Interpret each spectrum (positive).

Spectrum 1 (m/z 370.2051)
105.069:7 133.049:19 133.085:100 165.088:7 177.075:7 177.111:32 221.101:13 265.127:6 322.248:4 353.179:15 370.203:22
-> Losses from the precursor: NH3 to 353.179. Candidate ion formulas, none certain: C15H32NO9+ (score 0.84, explains 79%). The first would be C15H28O9 as [M+NH4]+. If C15H32NO9+: peaks explained: 353.179 C15H29O9+, 265.127 C11H21O7+, 221.101 C9H17O6+, 177.111 C8H17O4+, 177.075 C7H13O5+, 133.085 C6H13O3+, 133.049 C5H9O4+, 105.069 C8H9+. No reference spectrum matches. Observed at 295 s.

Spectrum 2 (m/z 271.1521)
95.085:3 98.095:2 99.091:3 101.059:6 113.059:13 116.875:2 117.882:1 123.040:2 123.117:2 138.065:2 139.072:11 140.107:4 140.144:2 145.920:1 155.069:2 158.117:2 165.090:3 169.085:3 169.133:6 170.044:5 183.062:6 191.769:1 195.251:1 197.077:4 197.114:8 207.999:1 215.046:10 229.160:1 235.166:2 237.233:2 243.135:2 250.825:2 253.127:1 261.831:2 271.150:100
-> Fragments with one fitting formula: 155.069 C8H11O3+, 140.107 C8H14NO+, 138.065 C6H8N3O+, 123.117 C9H15+, 113.059 C6H9O2+, 99.091 C5H11N2+, 98.095 C6H12N+, 95.085 C7H11+. No formula scored well. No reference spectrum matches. Observed at 299 s.

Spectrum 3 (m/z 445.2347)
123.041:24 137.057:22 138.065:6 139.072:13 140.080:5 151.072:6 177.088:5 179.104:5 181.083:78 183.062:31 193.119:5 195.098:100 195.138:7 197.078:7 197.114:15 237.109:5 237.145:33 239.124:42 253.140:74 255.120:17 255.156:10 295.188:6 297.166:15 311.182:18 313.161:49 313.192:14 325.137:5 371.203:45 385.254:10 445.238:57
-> Losses from the precursor: C5H8O4 to 313.192. Fragments with one fitting formula: 140.080 C6H10N3O+. No formula scored well. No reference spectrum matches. Observed at 312 s.

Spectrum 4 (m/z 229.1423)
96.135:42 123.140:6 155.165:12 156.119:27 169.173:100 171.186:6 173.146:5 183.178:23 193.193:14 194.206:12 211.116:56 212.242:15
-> Ion formula probably C12H21O4+. Another ion of the same compound would help confirm this. Much of the strong signal is not assigned to this ion. Observed at 313 s.

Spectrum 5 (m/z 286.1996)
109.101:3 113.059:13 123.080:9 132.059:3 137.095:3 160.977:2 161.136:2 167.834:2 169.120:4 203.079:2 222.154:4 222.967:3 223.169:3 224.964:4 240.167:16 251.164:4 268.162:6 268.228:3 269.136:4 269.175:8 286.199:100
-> Ion formula probably C15H28NO4+. Observed at 314 s.

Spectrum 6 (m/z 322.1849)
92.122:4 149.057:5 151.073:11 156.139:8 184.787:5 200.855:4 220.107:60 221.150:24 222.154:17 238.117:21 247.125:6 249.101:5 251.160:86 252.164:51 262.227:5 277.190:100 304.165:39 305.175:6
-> No formula scored well. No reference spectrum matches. Observed at 324 s.

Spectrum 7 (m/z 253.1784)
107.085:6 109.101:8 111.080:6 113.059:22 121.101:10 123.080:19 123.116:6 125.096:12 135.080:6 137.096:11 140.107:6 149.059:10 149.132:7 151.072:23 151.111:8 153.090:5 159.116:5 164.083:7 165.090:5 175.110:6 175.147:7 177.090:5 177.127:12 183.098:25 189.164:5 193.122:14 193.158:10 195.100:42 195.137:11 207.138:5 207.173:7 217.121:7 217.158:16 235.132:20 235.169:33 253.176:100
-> Losses from the precursor: H2O to 235.169, 2 H2O to 217.158, CH2O2 to 207.173, C2H4O2 to 193.158. Fragments with one fitting formula: 151.111 C10H15O+, 149.132 C11H17+, 137.096 C9H13O+, 125.096 C8H13O+, 123.116 C9H15+, 123.080 C8H11O+, 121.101 C9H13+, 113.059 C6H9O2+, 111.080 C7H11O+, 109.101 C8H13+, 107.085 C8H11+. No formula scored well. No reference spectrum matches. Observed at 324 s.

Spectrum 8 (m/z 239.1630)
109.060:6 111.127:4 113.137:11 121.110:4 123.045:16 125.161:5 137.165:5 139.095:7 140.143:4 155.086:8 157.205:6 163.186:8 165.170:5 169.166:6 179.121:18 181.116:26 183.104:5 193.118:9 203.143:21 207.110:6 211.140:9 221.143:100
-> Composition C14H23O3+; not identified further. A better scan would help confirm this. Much of the strong signal is not assigned to this ion. Observed at 326 s.

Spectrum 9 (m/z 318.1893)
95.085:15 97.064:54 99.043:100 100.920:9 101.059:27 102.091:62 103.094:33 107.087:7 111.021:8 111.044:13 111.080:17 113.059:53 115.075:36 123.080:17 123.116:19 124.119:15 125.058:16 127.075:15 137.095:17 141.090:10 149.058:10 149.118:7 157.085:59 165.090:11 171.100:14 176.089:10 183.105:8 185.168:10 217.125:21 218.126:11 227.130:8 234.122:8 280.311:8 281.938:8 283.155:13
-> Candidate ion formulas, none certain: C15H28NO6+ (score 0.67, explains 79%). If C15H28NO6+: peaks explained: 165.090 C10H13O2+, 157.085 C8H13O3+, 149.118 C7H17O3+, 141.090 C8H13O2+, 137.095 C9H13O+, 127.075 C7H11O2+, 125.058 C7H9O2+, 123.116 C9H15+, 123.080 C8H11O+, 115.075 C6H11O2+, 113.059 C6H9O2+, 111.080 C7H11O+, 111.044 C6H7O2+, 102.091 C5H12NO+, 101.059 C5H9O2+, 99.043 C5H7O2+, 97.064 C6H9O+, 95.085 C7H11+. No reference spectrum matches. Observed at 327 s.

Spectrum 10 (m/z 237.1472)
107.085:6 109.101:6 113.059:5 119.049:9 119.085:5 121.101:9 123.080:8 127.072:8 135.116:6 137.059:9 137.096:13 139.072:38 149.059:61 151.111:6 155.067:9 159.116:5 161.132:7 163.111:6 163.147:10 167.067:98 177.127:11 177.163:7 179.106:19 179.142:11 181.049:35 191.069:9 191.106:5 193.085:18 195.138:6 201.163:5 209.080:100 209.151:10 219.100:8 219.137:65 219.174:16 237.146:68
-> C14H21O3+; most likely C14H20O3 as [M+H]+. No structure assigned. Observed at 330 s.

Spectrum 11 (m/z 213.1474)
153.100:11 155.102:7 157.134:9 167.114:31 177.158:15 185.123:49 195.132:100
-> Composition C12H21O3+; not identified further. A better scan would help confirm this. Much of the strong signal is not assigned to this ion. Observed at 334 s.

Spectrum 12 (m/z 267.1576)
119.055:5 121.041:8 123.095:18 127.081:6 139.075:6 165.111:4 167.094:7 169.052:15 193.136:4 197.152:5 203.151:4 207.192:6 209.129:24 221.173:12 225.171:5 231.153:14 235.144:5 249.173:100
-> Composition C15H23O4+; not identified further. A better scan would help confirm this. Much of the strong signal is not assigned to this ion. Observed at 335 s.

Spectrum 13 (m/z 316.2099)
102.091:35(C5H12NO+) 123.116:10(C9H15+) 128.106:2(C7H14NO+) 176.091:5(C7H14NO4+) 184.169:2(C11H22NO+) 216.122:17(C10H18NO4+) 316.210:100(precursor)
-> Tentatively COC(=O)CCC(=O)OCCN1C(C)(C)CC(O)CC1(C)C or a related isomer (C16H29NO5, [M+H]+). Class: Fatty Acyls. Estimated probability 0.52. Observed at 339 s.
Candidates for C16H29NO5 [M+H]+, with the chance of each: 44% COC(=O)CCC(=O)OCCN1C(C)(C)CC(O)CC1(C)C; 7% C=C(CC(=O)OC)OOCCN1C(C)(C)CC(O)CC1(C)C; 5% COC(=O)CCC(=O)OCCN1C(C)(C)CCC(O)C1(C)C; 44% none of these

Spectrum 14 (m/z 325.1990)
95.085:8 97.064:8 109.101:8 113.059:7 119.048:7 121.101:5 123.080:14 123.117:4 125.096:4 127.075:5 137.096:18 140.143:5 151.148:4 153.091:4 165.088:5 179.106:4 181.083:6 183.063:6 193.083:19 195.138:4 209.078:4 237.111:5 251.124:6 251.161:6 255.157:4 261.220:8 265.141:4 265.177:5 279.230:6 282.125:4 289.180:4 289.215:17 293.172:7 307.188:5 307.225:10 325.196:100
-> Losses from the precursor: H2O to 307.188, CH4O to 293.172, C2H4O2 to 265.177. Fragments with one fitting formula: 151.148 C11H19+, 140.143 C9H18N+, 137.096 C9H13O+, 127.075 C7H11O2+, 125.096 C8H13O+, 123.117 C9H15+, 123.080 C8H11O+, 121.101 C9H13+, 113.059 C6H9O2+, 109.101 C8H13+, 95.085 C7H11+. No formula scored well. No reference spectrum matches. Observed at 340 s.

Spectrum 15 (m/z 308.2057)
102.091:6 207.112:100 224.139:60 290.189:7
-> No formula scored well. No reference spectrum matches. Observed at 341 s.

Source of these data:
Sample origin: Homo sapiens
Mass spectrometer: LTQ Orbitrap Velos
Time: 48 h
Method: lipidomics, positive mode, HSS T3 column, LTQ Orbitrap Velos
Treatment: icMERS-CoV infection
Material: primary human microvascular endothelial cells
Extract: MPLEx chloroform phase (lipids)
Dataset: Primary human microvascular endothelial cells lipidome response to an icMERS (GNPS)
Keywords: omics, lipidomics, MERS-CoV
